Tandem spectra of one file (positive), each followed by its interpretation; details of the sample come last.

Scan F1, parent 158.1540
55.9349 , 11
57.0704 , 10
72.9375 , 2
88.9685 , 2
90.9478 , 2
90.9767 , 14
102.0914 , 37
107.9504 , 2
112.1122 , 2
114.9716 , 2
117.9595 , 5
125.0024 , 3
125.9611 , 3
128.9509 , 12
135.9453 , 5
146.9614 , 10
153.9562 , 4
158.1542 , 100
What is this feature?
C9H20NO+; most likely C9H19NO as [M+H]+. No structure assigned. It comes off at 7.1 min.

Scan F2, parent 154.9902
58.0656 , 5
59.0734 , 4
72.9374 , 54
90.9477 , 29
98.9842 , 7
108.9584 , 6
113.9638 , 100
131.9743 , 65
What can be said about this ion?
Likely inorganic or metal-containing ion. Estimated probability 0.80. It comes off at 7.2 min.

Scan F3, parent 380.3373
57.0703 , 21 C4H9+
71.0859 , 22 C5H11+
85.1012 , 17 C6H13+
89.0598 , 100
107.0703 , 6 C4H11O3+
133.0860 , 35
151.0968 , 6 C6H15O4+
177.1117 , 7
195.1229 , 34 C8H19O5+
264.2681 , 12 C18H34N+
303.2674 , 7
331.2635 , 24
349.2765 , 5
363.3133 , 30
Which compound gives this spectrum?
Tentatively 3,6,9,12-Tetraoxatetracosan-1-ol, CCCCCCCCCCCCOCCOCCOCCOCCO or a related isomer (C20H42O5, [M+NH4]+). Class: Organooxygen compounds. Estimated probability 0.65. It comes off at 7.2 min.
Chance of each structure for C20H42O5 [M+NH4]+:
3,6,9,12-Tetraoxatetracosan-1-ol, CCCCCCCCCCCCOCCOCCOCCOCCO, p=0.65
2-[2-[2-[2-(5-methylundecoxy)ethoxy]ethoxy]ethoxy]ethanol, CCCCCCC(C)CCCCOCCOCCOCCOCCO, p=0.05
none of these, p=0.30

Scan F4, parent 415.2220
57.0703 , 2 C4H9+
69.0337 , 1 C4H5O+
71.0859 , 1 C5H11+
80.9480 , 2
81.0701 , 1 C6H9+
90.9766 , 2
95.0856 , 2 C7H11+
176.9925 , 22 C3H7NaO5P+
415.2222 , 100 C19H37NaO6P+ precursor
Which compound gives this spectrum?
Tentative composition C19H37NaO6P+. Estimated probability 0.51. It comes off at 7.2 min.
Chance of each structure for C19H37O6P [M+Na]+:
CPA(16:0/0:0), CCCCCCCCCCCCCCCC(=O)OCC1COP(=O)(O)O1, p=0.43
none of these, p=0.57

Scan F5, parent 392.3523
55.0548 , 8 C4H7+
57.0704 , 8 C4H9+
67.0546 , 24 C5H7+
69.0703 , 25 C5H9+
71.0858 , 9 C5H11+
79.0544 , 17 C6H7+
81.0701 , 32 C6H9+
83.0854 , 11 C6H11+
93.0699 , 27 C7H9+
95.0855 , 28 C7H11+
107.0856 , 18 C8H11+
109.1011 , 12 C8H13+
121.1012 , 19 C9H13+
135.1169 , 7 C10H15+
149.0234 , 49
150.0265 , 8
333.2787 , 67 C22H37O2+ (loss of C3H9N)
392.3530 , 100 C25H46NO2+ precursor
Best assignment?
Probably FA 20:3 ester of choline, C25H46NO2, as [M]+. Estimated probability 0.74. It comes off at 7.0 min.

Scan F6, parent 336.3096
57.0704 , 28 C4H9+
69.0703 , 7 C5H9+
71.0858 , 27 C5H11+
81.0700 , 9 C6H9+
83.0857 , 8 C6H11+
85.1013 , 16 C6H13+
89.0598 , 100
95.0854 , 14 C7H11+
97.1011 , 8 C7H13+
109.1012 , 7 C8H13+
133.0860 , 23
151.0966 , 57 C6H15O4+
184.0734 , 4
319.2858 , 10
Which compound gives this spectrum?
Tentatively Triethylene Glycol Monododecyl Ether, CCCCCCCCCCCCOCCOCCOCCO or a related isomer (C18H38O4, [M+NH4]+). Class: Organooxygen compounds. Estimated probability 0.69. It comes off at 7.2 min.
Chance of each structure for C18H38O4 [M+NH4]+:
Triethylene Glycol Monododecyl Ether, CCCCCCCCCCCCOCCOCCOCCO, p=0.69
2-[2-[2-(10-methylundecoxy)ethoxy]ethoxy]ethanol, CC(C)CCCCCCCCCOCCOCCOCCO, p=0.03
none of these, p=0.28

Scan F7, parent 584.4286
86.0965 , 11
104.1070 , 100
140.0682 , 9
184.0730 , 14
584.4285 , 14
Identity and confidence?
By mass alone: 104.1070 C5H14NO+, 86.0965 C5H12N+. Possible markers: 104.1070 (choline). It comes off at 7.2 min.

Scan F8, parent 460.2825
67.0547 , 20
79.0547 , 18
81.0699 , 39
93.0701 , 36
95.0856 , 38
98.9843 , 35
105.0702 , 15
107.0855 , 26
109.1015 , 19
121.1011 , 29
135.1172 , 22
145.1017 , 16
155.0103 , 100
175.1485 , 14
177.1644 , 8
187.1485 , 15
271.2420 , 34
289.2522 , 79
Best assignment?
By mass alone: 145.1017 C11H13+, 135.1172 C10H15+, 121.1011 C9H13+, 109.1015 C8H13+, 107.0855 C8H11+, 105.0702 C8H9+, 95.0856 C7H11+, 93.0701 C7H9+, 81.0699 C6H9+, 79.0547 C6H7+, 67.0547 C5H7+. Candidate ion formulas, none certain: C23H43NO6P+ (100% of fragment height). It comes off at 7.1 min.

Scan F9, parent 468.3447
57.0340 , 12 C3H5O+
57.0704 , 22 C4H9+
62.0605 , 100 C2H8NO+
71.0859 , 22 C5H11+
75.0443 , 65 C3H7O2+
85.1013 , 17 C6H13+
89.0597 , 10
98.9842 , 29 H4O4P+
124.0158 , 5 C2H7NO3P+
133.0860 , 4
142.0267 , 7 C2H9NO4P+
155.0104 , 11 C3H8O5P+
173.0213 , 10 C3H10O6P+
327.3258 , 10 C21H43O2+
425.3035 , 27 C21H46O6P+ (loss of C2H5N)
450.3325 , 5 C23H49NO5P+ (loss of H2O)
Identity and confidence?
Probably LPE O-18:0, C23H50NO6P, as [M+H]+. Estimated probability 0.71. It comes off at 7.0 min.

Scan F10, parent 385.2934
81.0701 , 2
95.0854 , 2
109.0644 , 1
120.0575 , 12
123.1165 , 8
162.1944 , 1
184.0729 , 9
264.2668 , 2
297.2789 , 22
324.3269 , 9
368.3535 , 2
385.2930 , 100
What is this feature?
By mass alone: 123.1165 C9H15+, 95.0854 C7H11+, 81.0701 C6H9+. It comes off at 7.2 min.

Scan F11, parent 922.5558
67.0547 , 6 C5H7+
69.0704 , 6 C5H9+
81.0702 , 8 C6H9+
86.0965 , 74 C5H12N+
91.0544 , 5 C7H7+
95.0857 , 12 C7H11+
146.9817 , 100 C2H5NaO4P+
184.0733 , 9
206.9294 , 7 C2HNaO8P+
217.2307 , 6
290.1916 , 8
298.6736 , 8
513.6058 , 7
578.0660 , 6
671.4999 , 27
What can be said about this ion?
Tentative composition C51H82NNaO10P+. This ion alone may not settle the call. Estimated probability 0.61. It comes off at 7.2 min.

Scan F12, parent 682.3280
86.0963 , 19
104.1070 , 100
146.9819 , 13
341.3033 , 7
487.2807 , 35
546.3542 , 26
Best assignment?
By mass alone: 104.1070 C5H14NO+, 86.0963 C5H12N+. Possible markers: 104.1070 (choline). It comes off at 7.0 min.

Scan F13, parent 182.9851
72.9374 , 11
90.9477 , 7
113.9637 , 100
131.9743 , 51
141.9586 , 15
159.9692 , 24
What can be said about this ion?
Likely inorganic or metal-containing ion. Estimated probability 0.80. It comes off at 7.0 min.

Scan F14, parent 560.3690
57.0704 , 5 C4H9+
71.0859 , 6 C5H11+
86.0965 , 28 C5H12N+
104.1070 , 100 C5H14NO+
146.9818 , 55 C2H5NaO4P+
355.3206 , 18 C22H43O3+
501.2950 , 52 C24H47NaO7P+ (loss of C3H9N)
502.2992 , 6
560.3679 , 18 C27H56NNaO7P+ precursor
What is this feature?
Probably LPC 19:0, C27H56NO7P, as [M+Na]+. Estimated probability 0.89. It comes off at 7.1 min.

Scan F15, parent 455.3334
73.9968 , 2
115.0366 , 25 C3H8NaO3+
127.0782 , 3
136.1044 , 2
177.0996 , 3
261.0621 , 3
330.1400 , 3
354.1714 , 3
398.8814 , 3
455.3347 , 100 C24H48NaO6+ precursor
What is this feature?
Tentative composition C24H48NaO6+. Estimated probability 0.67. It comes off at 7.1 min.

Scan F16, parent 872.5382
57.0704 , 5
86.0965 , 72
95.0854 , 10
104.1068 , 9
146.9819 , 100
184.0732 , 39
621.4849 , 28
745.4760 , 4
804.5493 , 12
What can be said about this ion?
By mass alone: 104.1068 C5H14NO+, 95.0854 C7H11+, 86.0965 C5H12N+. It comes off at 7.1 min.

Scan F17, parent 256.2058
84.9598 , 2
104.0495 , 6 C7H6N+
132.0809 , 8 C9H10N+
140.0685 , 5
146.0965 , 3 C10H12N+
172.1122 , 3 C12H14N+ (loss of C6H12)
176.9384 , 2
184.1126 , 3 C13H14N+ (loss of C5H12)
198.1285 , 3 C14H16N+ (loss of C4H10)
212.1434 , 16 C15H18N+ (loss of C3H8)
213.1507 , 6 C15H19N+•
214.1582 , 2 C15H20N+ (loss of C3H6)
226.1591 , 16 C16H20N+ (loss of C2H6)
227.1669 , 7 C16H21N+•
232.9276 , 3
250.9383 , 2
254.1903 , 25
256.2059 , 100 C18H26N+ precursor
Annotation?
Tentative composition C18H26N+. Estimated probability 0.89. It comes off at 7.1 min.

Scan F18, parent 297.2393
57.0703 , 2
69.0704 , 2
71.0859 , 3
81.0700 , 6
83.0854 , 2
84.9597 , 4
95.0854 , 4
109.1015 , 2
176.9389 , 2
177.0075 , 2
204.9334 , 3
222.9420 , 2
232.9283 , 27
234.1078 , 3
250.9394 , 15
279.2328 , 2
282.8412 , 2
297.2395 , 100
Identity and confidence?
Likely inorganic or metal-containing ion. Estimated probability 0.80. It comes off at 7.2 min.

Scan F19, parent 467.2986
57.0705 , 7 C4H9+
64.9779 , 3
71.0858 , 9 C5H11+
84.0444 , 4
85.1014 , 3 C6H13+
89.0598 , 37
91.9248 , 2
97.1015 , 2 C7H13+
126.0547 , 8
133.0859 , 15
262.9222 , 4
267.0582 , 2
294.3150 , 24
295.3183 , 9
312.3255 , 11
448.3206 , 2
451.3633 , 3
467.2978 , 100 C24H44NaO7+ precursor
Identity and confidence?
C24H44NaO7+; most likely C24H44O7 as [M+Na]+. No structure assigned. This ion alone may not settle the call. Estimated probability 0.87. It comes off at 7.1 min.

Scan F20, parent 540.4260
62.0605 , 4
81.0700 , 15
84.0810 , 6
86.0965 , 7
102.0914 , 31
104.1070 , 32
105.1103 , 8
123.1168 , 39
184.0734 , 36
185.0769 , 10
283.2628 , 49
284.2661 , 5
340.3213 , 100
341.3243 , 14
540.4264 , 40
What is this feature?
Candidate ion formulas, none certain: C31H58NO6+ (77% of fragment height). Assuming C31H58NO6+: assigned ions: 340.3213 C21H42NO2+, 283.2628 C18H35O2+, 123.1168 C9H15+, 81.0700 C6H9+. It comes off at 7.2 min.

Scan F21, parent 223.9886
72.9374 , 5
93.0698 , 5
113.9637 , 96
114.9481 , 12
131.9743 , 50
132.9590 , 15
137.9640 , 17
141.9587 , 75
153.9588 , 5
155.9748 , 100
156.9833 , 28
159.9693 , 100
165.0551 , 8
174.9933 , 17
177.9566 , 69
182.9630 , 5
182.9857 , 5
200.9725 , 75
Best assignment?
Likely inorganic or metal-containing ion. Estimated probability 0.80. It comes off at 7.1 min.

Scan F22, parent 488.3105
104.9923 , 50
116.9924 , 6
120.9661 , 6
145.9980 , 7 C2H6NNaO3P+
176.9924 , 39 C3H7NaO5P+
195.0035 , 6 C3H9NaO6P+
427.2581 , 10 C21H41NaO5P+ (loss of C2H7NO)
445.2692 , 100 C21H43NaO6P+ (loss of C2H5N)
446.2734 , 8
488.3113 , 17 C23H48NNaO6P+ precursor
Which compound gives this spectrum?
A weak lead: LPE O-18:1, C23H48NO6P, [M+Na]+. Estimated probability 0.61. It comes off at 7.0 min.

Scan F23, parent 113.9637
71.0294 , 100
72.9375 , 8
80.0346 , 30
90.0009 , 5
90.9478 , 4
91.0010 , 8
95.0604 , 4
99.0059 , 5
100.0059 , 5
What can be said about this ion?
Likely iron adduct ion: FeC2H4NO+. A better scan would help confirm this. Estimated probability 0.95. It comes off at 7.2 min.

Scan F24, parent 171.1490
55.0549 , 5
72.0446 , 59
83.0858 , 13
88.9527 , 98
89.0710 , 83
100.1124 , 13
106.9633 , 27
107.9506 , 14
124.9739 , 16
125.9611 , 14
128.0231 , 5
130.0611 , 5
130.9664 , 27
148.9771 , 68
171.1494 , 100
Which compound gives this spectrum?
C9H19N2O+; most likely C9H18N2O as [M+H]+. No structure assigned. It comes off at 7.1 min.

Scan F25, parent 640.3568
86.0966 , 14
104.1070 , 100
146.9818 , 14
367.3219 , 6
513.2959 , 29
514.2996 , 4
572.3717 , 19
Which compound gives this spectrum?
By mass alone: 104.1070 C5H14NO+, 86.0966 C5H12N+. Possible markers: 104.1070 (choline). It comes off at 7.0 min.
